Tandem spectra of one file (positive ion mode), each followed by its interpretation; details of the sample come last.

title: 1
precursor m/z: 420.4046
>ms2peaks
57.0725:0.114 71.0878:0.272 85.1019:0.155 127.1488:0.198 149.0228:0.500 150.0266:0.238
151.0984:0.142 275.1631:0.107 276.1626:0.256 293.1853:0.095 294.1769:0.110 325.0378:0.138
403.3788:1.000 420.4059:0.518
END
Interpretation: Ion C24H54NO4+, likely [M+NH4]+ of C24H50O4; structure open. Eluted at 4.7 min.

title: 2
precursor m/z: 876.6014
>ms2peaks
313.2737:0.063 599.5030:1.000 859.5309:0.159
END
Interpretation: Best ion formula, uncertain: C46H86NO14+. This scan alone may not settle the call. Eluted at 5.0 min.

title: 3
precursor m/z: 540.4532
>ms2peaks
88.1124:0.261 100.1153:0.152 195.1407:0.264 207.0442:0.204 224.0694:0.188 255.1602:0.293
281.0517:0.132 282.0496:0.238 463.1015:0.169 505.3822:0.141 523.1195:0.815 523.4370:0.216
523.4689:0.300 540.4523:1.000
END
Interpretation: By mass alone: 88.1124 C5H14N+. Eluted at 4.6 min.

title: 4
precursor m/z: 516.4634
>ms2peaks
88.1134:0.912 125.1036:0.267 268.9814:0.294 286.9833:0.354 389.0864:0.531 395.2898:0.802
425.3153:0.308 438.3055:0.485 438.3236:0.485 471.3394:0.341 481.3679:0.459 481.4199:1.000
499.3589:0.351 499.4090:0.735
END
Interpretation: By mass alone: 88.1134 C5H14N+. Eluted at 4.6 min.

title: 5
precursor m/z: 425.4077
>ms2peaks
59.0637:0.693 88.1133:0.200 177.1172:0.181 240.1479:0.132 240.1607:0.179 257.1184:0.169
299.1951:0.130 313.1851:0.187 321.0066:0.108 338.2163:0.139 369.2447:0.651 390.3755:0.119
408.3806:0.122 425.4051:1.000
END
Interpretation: Losses from the precursor: NH3 to 408.3806. By mass alone: 88.1133 C5H14N+. Eluted at 4.9 min.

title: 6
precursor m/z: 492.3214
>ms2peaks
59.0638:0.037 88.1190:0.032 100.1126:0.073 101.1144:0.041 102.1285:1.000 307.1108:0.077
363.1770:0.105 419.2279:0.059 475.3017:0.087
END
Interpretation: Tentative formulas, best first: C28H47NO4P+ (54% of fragment height). The first would be C28H46NO4P as [M+H]+. If C28H47NO4P+: peaks explained: 475.3017 C28H44O4P+, 307.1108 C16H20O4P+, 102.1285 C6H16N+, 100.1126 C6H14N+. Eluted at 5.1 min.

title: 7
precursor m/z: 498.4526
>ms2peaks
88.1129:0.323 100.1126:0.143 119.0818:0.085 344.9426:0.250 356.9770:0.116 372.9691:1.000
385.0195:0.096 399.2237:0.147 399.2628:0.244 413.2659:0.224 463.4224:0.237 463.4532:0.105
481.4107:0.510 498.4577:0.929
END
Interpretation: By mass alone: 119.0818 C4H11N2O2+, 100.1126 C6H14N+, 88.1129 C5H14N+. Eluted at 4.6 min.

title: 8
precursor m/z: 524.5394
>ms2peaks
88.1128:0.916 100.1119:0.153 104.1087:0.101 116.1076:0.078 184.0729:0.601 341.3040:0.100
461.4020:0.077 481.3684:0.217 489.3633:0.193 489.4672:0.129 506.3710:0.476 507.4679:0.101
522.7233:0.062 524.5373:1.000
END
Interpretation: By mass alone: 100.1119 C6H14N+, 88.1128 C5H14N+. Eluted at 4.7 min.

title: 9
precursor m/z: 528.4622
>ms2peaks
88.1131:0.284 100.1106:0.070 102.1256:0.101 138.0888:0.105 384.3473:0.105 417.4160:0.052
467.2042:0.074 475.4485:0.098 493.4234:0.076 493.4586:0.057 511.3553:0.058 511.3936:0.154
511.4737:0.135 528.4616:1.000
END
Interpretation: Best ion formula, uncertain: C31H62NO5+. Eluted at 4.7 min.

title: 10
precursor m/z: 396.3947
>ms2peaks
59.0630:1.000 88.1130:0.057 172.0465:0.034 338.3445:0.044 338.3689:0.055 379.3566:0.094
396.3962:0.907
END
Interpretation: Best ion formula, uncertain: C24H50N3O+. Another ion of the same compound would help confirm this. Eluted at 4.5 min.

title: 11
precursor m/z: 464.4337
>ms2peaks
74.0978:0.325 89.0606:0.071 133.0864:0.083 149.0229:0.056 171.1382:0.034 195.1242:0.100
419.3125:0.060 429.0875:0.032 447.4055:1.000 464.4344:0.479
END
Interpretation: Ion C26H58NO5+, likely [M+NH4]+ of C26H54O5; structure open. This scan alone may not settle the call. Estimated probability 0.71. Eluted at 4.6 min.
Peak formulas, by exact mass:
- 195.1242 = C8H19O5+
- 447.4055 = C26H55O5+
- 464.4344 = C26H58NO5+ precursor
Candidates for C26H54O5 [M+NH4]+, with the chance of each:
- 2-[2-[2-(2-octadecoxyethoxy)ethoxy]ethoxy]ethanol, CCCCCCCCCCCCCCCCCCOCCOCCOCCOCCO 34%
- 2-[2-(2-methoxy-3-octadecoxypropoxy)ethoxy]ethanol, CCCCCCCCCCCCCCCCCCOCC(COCCOCCO)OC 3%
- other 63%

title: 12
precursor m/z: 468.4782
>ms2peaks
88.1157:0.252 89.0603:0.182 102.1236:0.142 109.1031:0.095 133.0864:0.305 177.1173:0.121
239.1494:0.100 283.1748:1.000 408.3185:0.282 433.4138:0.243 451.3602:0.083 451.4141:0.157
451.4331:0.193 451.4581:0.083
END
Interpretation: By mass alone: 89.0603 C4H9O2+. Possible markers: 89.0603 (polyethylene glycol unit). Eluted at 5.1 min.

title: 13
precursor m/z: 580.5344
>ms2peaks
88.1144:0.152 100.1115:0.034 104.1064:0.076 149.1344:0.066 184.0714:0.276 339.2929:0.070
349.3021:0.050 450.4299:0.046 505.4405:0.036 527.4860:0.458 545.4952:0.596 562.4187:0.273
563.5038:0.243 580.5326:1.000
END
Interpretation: By mass alone: 104.1064 C5H14NO+, 100.1115 C6H14N+. Eluted at 4.8 min.

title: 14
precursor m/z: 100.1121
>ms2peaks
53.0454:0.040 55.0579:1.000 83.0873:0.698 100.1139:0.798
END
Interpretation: The ion is C6H14N+. This scan alone may not settle the call. Eluted at 4.5 min.

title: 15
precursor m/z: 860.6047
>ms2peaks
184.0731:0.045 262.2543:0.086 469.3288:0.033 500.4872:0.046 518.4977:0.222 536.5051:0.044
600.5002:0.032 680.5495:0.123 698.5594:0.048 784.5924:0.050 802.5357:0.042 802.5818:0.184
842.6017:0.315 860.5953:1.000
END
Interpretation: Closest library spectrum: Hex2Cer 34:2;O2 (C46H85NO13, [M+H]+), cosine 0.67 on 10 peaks; too weak to name it. Eluted at 5.2 min.

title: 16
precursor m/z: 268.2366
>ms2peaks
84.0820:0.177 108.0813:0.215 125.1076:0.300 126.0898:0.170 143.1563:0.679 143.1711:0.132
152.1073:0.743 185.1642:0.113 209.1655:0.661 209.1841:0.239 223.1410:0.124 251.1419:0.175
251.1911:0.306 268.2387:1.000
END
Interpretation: By mass alone: 125.1076 C7H13N2+. Eluted at 5.1 min.

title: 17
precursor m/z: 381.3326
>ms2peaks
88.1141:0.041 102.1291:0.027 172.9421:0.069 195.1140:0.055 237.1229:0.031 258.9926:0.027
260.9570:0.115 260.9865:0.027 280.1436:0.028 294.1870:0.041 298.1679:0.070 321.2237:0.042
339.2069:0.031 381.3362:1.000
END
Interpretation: Best ion formula, uncertain: C22H46NaO3+. Another ion of the same compound would help confirm this. Eluted at 4.9 min.

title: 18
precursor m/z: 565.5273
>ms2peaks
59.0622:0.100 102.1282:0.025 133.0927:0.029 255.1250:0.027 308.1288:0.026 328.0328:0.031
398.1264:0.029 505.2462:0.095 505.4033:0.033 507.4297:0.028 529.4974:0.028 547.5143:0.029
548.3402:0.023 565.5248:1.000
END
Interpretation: By mass alone: 102.1282 C6H16N+. Eluted at 5.0 min.

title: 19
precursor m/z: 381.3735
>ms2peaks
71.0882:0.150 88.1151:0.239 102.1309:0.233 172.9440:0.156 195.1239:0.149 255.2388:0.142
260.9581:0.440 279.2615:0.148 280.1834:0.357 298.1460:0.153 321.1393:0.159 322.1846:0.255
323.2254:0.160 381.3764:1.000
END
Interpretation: Not annotated. Eluted at 5.0 min.

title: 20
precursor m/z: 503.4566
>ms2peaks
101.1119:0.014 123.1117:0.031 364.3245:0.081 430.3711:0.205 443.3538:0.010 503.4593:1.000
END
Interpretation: Best ion formula, uncertain: C32H59N2O2+. Estimated probability 0.51. Eluted at 5.1 min.
Peak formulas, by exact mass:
- 364.3245 = C23H42NO2+
- 430.3711 = C28H48NO2+
- 503.4593 = C32H59N2O2+ precursor

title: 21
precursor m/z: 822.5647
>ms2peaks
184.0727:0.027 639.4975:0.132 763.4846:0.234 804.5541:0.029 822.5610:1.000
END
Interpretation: Best ion formula, uncertain: C44H82NNaO9P+. Eluted at 5.3 min.

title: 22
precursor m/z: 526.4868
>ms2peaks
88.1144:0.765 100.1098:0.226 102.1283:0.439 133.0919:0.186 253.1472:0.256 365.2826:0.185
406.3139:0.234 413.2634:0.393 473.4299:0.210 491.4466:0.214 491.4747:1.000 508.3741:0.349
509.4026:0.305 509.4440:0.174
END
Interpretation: By mass alone: 102.1283 C6H16N+. Eluted at 4.6 min.

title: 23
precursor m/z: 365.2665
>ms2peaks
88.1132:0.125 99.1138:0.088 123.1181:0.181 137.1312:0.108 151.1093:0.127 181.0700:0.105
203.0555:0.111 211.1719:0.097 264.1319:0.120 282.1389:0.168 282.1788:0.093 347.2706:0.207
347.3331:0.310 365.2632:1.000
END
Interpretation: By mass alone: 123.1181 C9H15+, 88.1132 C5H14N+. Eluted at 4.6 min.

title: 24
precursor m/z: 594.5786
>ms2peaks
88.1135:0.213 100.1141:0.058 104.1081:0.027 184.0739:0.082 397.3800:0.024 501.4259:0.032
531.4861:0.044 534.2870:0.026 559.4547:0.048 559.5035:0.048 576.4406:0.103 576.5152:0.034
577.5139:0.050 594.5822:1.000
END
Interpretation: By mass alone: 104.1081 C5H14NO+, 88.1135 C5H14N+. Eluted at 5.0 min.

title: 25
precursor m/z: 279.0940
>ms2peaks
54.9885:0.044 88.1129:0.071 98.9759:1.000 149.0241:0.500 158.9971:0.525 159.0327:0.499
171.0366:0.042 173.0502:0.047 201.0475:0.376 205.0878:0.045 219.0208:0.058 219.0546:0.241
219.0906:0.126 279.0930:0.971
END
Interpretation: The ion is C18H16OP+. Much of the strong signal is not assigned to this ion. Eluted at 4.8 min.

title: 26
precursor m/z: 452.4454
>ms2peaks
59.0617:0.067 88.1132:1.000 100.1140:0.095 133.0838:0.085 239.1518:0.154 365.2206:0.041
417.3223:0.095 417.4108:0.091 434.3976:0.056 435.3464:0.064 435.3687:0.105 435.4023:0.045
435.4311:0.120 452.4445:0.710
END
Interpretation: Tentative formulas, best first: C29H58NO2+ (29% of fragment height). By mass alone: 88.1132 C5H14N+. Eluted at 4.6 min.

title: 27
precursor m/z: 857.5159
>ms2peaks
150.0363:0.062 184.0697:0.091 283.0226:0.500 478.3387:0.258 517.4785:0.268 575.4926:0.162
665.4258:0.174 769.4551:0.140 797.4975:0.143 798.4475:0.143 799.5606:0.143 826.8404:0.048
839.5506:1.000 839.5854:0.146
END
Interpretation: Best ion formula, uncertain: C43H79NaO13P+. Eluted at 5.2 min.

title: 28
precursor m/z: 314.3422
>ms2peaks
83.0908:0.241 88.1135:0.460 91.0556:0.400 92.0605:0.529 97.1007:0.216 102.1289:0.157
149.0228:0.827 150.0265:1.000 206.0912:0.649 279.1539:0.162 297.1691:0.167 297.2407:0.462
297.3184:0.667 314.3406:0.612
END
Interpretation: Best ion formula, uncertain: C20H44NO+. Eluted at 4.6 min.

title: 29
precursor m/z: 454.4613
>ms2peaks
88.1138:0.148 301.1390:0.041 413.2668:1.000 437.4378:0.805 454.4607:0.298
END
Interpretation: Best ion formula, uncertain: C29H60NO2+. Much of the strong signal is not assigned to this ion. Eluted at 4.8 min.

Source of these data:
Species: Mus musculus
Health: control
Enos background: +/+
Genotype: db/m
Material: plasma
Data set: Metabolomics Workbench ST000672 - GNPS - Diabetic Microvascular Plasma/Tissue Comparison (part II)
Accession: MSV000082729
